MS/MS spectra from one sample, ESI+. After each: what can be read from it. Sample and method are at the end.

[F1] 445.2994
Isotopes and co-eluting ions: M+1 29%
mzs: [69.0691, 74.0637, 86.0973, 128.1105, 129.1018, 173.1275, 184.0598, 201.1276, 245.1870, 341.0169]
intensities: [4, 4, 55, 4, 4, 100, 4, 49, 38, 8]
assignment: ["C5H9+", null, "C5H12N+", null, "C6H13N2O+", null, null, null, "C12H25N2O3+", null]
Result: Likely formula C21H40N4O6 ([M+H]+, ion C21H41N4O6+). Confidence 0.95. RT = 142 s

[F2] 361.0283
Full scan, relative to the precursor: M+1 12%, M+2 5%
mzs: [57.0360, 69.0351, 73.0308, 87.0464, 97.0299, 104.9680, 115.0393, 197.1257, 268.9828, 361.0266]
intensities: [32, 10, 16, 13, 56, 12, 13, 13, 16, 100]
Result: Small ions: 69.0351 C4H5O+. RT = 148 s

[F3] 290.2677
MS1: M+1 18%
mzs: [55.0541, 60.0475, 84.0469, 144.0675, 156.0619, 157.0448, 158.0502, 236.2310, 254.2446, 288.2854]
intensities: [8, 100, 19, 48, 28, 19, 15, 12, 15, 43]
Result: Small ions: 55.0541 C4H7+. RT = 142 s

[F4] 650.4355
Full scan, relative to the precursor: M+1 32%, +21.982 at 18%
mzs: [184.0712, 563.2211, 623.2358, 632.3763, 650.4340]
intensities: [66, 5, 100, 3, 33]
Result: Tentative composition C33H65NO9P+. Some main peaks are unassigned, so the spectrum may be mixed. RT = 145 s

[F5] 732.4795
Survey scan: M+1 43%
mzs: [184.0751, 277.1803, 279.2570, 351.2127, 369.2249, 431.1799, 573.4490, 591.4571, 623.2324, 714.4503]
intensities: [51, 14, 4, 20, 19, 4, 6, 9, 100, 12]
assignment: ["C5H15NO4P+", "C17H25O3+", null, null, null, null, "C36H62O3P+", null, null, null]
Result: Tentative composition C38H71NO10P+. Confidence 0.52. RT = 143 s

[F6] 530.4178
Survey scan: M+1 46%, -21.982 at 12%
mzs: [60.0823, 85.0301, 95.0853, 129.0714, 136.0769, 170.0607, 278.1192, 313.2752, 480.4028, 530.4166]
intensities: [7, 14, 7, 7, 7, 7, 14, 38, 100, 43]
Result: Formula candidates: C33H56NO4+, score 0.65. Assuming C33H56NO4+: peaks explained: 313.2752 C19H37O3+, 170.0607 C11H8NO+, 129.0714 C10H9+, 95.0853 C7H11+, 85.0301 C4H5O2+. RT = 146 s

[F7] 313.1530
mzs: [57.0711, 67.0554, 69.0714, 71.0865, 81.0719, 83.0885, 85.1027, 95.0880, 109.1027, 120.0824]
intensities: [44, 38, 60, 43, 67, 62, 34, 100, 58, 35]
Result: Small ions: 120.0824 C8H10N+, 109.1027 C8H13+, 85.1027 C6H13+, 81.0719 C6H9+, 71.0865 C5H11+, 69.0714 C5H9+, 67.0554 C5H7+, 57.0711 C4H9+. Commonly read as 120.0824 (phenylalanine immonium), though other structures fit. The spectrum may be mixed. RT = 137 s

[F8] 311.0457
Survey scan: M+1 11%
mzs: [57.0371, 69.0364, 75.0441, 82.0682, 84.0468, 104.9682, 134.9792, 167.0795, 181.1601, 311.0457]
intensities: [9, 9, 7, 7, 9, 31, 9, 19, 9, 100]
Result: Small ions: 75.0441 C3H7O2+. RT = 145 s

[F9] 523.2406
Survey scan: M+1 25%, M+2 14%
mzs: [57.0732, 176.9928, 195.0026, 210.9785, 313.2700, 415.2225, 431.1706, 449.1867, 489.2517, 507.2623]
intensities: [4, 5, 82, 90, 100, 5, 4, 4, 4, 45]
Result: Formula candidates: C25H41NaO8P+, score 0.17. RT = 139 s

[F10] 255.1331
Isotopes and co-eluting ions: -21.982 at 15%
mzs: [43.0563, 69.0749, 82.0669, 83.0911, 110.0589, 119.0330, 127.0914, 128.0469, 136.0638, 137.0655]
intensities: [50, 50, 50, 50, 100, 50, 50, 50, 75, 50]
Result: Small ions: 82.0669 C5H8N+. RT = 139 s

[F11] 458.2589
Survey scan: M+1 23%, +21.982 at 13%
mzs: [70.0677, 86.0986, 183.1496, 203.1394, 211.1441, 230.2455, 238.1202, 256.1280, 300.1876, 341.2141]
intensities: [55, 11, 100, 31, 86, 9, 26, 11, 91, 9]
assignment: [null, "C5H12N+", null, null, null, null, "C11H16N3O3+", "C6H18N5O6+", "C9H26N5O6+", null]
Result: Likely formula C20H35N5O7 ([M+H]+, ion C20H36N5O7+). Confidence 0.88. RT = 136 s

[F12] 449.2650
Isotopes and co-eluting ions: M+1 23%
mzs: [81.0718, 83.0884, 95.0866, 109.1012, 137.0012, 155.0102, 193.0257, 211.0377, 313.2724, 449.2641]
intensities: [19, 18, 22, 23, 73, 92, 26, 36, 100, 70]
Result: Small ions: 95.0866 C7H11+, 81.0718 C6H9+. RT = 139 s

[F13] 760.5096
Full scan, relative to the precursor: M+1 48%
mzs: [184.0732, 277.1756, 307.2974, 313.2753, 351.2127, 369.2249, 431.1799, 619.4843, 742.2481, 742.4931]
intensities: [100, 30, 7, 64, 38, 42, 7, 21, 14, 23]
assignment: ["C5H15NO4P+", null, null, "C19H37O3+", null, null, null, null, null, null]
Result: Tentative composition C40H75NO10P+. Confidence 0.75. RT = 141 s

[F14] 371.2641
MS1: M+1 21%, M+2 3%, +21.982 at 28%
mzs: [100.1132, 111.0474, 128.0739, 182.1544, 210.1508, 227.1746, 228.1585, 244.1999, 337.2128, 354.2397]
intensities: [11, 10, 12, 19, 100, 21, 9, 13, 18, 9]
assignment: ["C6H14N+", null, null, "C11H20NO+", "C12H20NO2+", null, null, null, null, "C18H32N3O4+"]
Result: Tentatively N'-[6-[(6-amino-6-oxohexanoyl)amino]hexyl]hexanediamide, NC(=O)CCCCC(=O)NCCCCCCNC(=O)CCCCC(N)=O or a related isomer (C18H34N4O4, [M+H]+). Confidence 0.53. RT = 147 s.
Chance of each structure for C18H34N4O4 [M+H]+: N'-[6-[(6-amino-6-oxohexanoyl)amino]hexyl]hexanediamide, NC(=O)CCCCC(=O)NCCCCCCNC(=O)CCCCC(N)=O, p=0.44; other, p=0.56

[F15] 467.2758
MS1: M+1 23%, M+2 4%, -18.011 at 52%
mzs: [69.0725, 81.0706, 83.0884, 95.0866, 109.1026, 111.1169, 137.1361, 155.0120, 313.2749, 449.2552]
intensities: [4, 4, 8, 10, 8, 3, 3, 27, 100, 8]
assignment: [null, null, null, "C7H11+", "C8H13+", null, null, "C3H8O5P+", "C19H37O3+", null]
Result: Tentative composition C22H44O8P+. Confidence 0.68. RT = 139 s

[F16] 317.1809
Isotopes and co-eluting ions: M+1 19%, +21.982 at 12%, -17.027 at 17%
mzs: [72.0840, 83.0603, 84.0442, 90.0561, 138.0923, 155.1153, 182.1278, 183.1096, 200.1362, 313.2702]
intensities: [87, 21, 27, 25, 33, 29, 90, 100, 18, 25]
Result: Tentative composition C13H25N4O5+. This spectrum alone may not be enough to confirm it. RT = 137 s

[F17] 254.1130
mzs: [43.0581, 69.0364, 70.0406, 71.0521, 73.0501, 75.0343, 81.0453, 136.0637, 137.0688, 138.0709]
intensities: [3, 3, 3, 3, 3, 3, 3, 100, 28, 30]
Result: Formula candidates: C11H16N3O4+, score 0.13. RT = 137 s

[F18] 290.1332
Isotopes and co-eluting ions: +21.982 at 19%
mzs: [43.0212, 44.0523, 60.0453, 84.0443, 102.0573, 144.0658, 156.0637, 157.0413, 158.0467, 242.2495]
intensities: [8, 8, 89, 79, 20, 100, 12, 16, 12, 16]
assignment: [null, null, "C2H6NO+", "C4H6NO+", "C4H8NO2+", "C6H10NO3+", null, "C9H5N2O+", "C6H8NO4+", null]
Result: Tentative composition C11H20N3O6+. This spectrum alone may not be enough to confirm it. Confidence 0.80. RT = 141 s.
Chance of each structure for C11H19N3O6 [M+H]+: CC(=O)NC(C)C(=O)NC(CO)C(=O)NC(C)C(=O)O (in silico), p=0.16; other, p=0.84

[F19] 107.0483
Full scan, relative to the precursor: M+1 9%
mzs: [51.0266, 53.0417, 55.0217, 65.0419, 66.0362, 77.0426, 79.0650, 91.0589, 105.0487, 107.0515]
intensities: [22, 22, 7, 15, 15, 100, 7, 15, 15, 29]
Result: Tentative composition C7H7O+. This spectrum alone may not be enough to confirm it. Some main peaks are unassigned, so the spectrum may be mixed. RT = 144 s

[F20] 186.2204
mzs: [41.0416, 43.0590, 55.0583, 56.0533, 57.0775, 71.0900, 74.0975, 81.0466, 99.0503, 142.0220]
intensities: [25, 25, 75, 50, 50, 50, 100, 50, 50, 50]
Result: Unassigned. RT = 136 s

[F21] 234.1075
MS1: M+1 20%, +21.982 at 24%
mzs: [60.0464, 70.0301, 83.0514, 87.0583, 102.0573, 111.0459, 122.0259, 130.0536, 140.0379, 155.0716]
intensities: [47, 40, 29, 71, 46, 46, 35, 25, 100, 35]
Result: Small ions: 70.0301 C3H4NO+, 60.0464 C2H6NO+. RT = 143 s

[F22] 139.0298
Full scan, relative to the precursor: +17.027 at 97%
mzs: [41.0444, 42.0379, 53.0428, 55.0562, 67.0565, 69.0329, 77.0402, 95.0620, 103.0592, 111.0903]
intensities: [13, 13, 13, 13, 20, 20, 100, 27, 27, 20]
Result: No confident match or formula. RT = 138 s

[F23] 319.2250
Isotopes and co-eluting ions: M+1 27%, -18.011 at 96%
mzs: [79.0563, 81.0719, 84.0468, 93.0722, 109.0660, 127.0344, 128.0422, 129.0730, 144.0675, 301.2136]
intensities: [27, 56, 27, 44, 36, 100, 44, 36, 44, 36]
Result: The ion is C20H31O3+. Some main peaks are unassigned, so the spectrum may be mixed. RT = 138 s

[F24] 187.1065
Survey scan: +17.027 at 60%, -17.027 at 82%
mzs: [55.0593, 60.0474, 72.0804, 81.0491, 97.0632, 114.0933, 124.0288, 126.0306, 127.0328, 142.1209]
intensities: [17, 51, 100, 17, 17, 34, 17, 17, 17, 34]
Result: The ion is C8H15N2O3+. This ion alone may not settle the call. Some main peaks are unassigned, so the spectrum may be mixed. RT = 147 s

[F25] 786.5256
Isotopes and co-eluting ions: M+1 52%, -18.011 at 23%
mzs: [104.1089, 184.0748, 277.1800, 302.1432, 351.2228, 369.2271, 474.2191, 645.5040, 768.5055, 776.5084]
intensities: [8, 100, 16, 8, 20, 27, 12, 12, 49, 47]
assignment: ["C5H14NO+", "C5H15NO4P+", "C17H25O3+", "C17H20NO4+", null, null, null, null, null, null]
Result: Tentative composition C42H77NO10P+. Confidence 0.56. RT = 140 s

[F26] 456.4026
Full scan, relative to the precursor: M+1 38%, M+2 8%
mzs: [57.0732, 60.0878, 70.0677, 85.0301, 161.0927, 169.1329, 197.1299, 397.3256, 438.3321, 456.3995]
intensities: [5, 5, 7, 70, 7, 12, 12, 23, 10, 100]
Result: Small ions: 85.0301 C4H5O2+. Formula candidates: C27H54NO4+, score 0.22. RT = 145 s

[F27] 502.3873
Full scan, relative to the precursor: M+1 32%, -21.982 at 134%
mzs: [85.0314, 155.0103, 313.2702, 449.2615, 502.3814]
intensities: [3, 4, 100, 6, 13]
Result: Tentative composition C29H53NNaO4+. This ion alone may not settle the call. RT = 148 s

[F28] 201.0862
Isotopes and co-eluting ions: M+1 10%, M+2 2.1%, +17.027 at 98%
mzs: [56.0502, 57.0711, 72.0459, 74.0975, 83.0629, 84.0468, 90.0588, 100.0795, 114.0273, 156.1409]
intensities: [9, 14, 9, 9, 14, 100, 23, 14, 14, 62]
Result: The ion is C8H13N2O4+. This ion alone may not settle the call. Some main peaks are unassigned, so the spectrum may be mixed. RT = 138 s

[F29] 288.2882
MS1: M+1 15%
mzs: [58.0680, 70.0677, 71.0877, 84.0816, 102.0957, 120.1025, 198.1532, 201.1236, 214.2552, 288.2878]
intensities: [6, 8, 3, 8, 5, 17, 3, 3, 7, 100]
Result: Small ions: 120.1025 C5H14NO2+, 84.0816 C5H10N+, 71.0877 C5H11+. Commonly read as 84.0816 (lysine or pipecolate immonium), though other structures fit. RT = 142 s

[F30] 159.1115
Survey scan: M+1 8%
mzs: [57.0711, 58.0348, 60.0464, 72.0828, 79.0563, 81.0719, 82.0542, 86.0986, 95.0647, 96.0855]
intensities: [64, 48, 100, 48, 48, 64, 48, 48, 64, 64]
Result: Small ions: 86.0986 C5H12N+. Commonly read as 86.0986 (leucine or isoleucine immonium), though other structures fit. RT = 147 s

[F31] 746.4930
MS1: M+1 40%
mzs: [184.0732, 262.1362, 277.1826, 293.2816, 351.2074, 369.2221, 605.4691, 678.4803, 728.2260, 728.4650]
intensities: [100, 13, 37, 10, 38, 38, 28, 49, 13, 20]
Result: Formula candidates: C37H74NNaO10P+, score 0.10. RT = 142 s

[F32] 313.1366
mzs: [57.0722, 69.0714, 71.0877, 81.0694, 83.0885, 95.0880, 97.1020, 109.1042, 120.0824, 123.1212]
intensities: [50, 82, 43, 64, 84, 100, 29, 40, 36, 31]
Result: Tentative composition C14H21N2O6+. This spectrum alone may not be enough to confirm it. The spectrum may be mixed. RT = 148 s

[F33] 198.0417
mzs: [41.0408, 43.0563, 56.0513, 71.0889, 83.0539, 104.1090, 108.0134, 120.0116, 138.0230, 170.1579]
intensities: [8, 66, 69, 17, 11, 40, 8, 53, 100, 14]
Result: Neutral losses: C2H4O2 to 138.0230. Small ions: 56.0513 C3H6N+. The spectrum may be mixed. RT = 145 s

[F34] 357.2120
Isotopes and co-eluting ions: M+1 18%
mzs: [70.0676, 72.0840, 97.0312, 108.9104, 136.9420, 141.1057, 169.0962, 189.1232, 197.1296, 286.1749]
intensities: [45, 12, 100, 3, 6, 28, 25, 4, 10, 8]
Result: The ion is C16H29N4O5+. This scan alone may not settle the call. Some main peaks are unassigned, so the spectrum may be mixed. RT = 148 s

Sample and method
Source: Haliotis discus hannai
Mass spectrometer: ABI Sciex 5600 TripleTOF
Acclimation: 30 °C for 62 days
Method: positive ion mode, HILIC
Material: hepatopancreas
Treatment: 31 °C acute heat for 3 hours
Sample: chromatography: HILIC; Acquity UPLC BEH Amide (100 x 2.1mm, 1.7µm); heat exposure: group H exposure to 31°C for 3hours
Project: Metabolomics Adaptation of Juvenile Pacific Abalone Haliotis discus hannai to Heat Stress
